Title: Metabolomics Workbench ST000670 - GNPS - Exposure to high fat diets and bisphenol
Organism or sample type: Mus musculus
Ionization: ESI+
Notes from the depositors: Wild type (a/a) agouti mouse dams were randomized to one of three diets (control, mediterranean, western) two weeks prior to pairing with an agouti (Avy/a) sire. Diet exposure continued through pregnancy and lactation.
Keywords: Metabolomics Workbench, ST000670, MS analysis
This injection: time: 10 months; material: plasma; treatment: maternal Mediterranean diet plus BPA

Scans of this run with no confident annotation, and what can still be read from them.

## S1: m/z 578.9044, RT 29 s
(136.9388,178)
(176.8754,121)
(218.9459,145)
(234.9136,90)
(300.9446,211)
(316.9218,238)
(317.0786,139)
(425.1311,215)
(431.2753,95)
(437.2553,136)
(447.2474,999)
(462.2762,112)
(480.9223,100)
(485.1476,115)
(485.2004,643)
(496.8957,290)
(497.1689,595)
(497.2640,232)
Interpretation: Likely inorganic or metal-containing ion. This scan alone may not settle the call. Confidence 0.75.

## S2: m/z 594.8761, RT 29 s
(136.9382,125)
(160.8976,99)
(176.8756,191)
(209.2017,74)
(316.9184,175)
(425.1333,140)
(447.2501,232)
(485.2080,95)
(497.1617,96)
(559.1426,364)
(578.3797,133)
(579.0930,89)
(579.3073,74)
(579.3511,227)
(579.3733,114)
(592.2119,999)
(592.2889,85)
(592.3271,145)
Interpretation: Likely inorganic or metal-containing ion. This scan alone may not settle the call. Confidence 0.63.

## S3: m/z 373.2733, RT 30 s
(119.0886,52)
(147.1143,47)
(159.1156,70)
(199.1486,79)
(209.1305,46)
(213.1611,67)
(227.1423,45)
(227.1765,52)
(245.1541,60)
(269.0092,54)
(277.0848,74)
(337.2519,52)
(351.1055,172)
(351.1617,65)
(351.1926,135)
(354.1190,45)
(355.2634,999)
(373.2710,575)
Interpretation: C24H37O3+; most likely C24H36O3 as [M+H]+. No structure assigned. Likely class: Steroids and steroid derivatives. Confidence 0.76.
Peak formulas, by exact mass: 159.1156 C12H15+; 199.1486 C15H19+ (loss of C9H18O3); 227.1423 C16H19O+ (loss of C8H18O2); 245.1541 C16H21O2+ (loss of C8H16O); 337.2519 C24H33O+ (loss of 2 H2O); 355.2634 C24H35O2+ (loss of H2O); 373.2710 C24H37O3+ precursor

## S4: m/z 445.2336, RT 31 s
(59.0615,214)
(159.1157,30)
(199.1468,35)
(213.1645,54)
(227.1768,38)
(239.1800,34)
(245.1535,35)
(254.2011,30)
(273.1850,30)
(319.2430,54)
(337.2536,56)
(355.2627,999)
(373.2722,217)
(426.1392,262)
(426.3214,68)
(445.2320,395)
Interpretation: Ion formula C24H33N2O6+; adduct and structure open. This ion alone may not settle the call. Some main peaks are unassigned, so the spectrum may be mixed.

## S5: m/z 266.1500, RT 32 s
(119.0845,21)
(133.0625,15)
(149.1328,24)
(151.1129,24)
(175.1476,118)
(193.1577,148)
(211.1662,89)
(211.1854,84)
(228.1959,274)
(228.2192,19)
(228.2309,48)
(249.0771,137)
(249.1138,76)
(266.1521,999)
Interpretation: By mass alone: 151.1129 C10H15O+, 149.1328 C11H17+. No confident formula. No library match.

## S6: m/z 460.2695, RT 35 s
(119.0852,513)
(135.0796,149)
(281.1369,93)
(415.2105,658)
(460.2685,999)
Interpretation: Ion formula probably C26H38NO6+. Confidence 0.59.
Peak formulas, by exact mass: 119.0852 C9H11+; 135.0796 C9H11O+; 281.1369 C15H21O5+ (loss of C11H17NO); 415.2105 C24H31O6+ (loss of C2H7N); 460.2685 C26H38NO6+ precursor

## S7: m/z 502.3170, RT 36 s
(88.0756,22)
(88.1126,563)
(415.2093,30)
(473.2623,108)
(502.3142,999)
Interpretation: By mass alone: 88.1126 C5H14N+. Ranked ion formulas (unconfirmed): C29H44NO6+, score 0.30. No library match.

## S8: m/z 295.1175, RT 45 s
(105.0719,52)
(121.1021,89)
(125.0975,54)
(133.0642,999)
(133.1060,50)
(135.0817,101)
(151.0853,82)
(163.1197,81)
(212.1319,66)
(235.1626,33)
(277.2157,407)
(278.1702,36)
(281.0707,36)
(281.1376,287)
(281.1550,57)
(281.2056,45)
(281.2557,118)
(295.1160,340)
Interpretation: Ion formula probably C15H19O6+. Confidence 0.52.
Peak formulas, by exact mass: 121.1021 C9H13+ (loss of C6H6O6); 133.0642 C9H9O+ (loss of C6H10O5); 295.1160 C15H19O6+ precursor
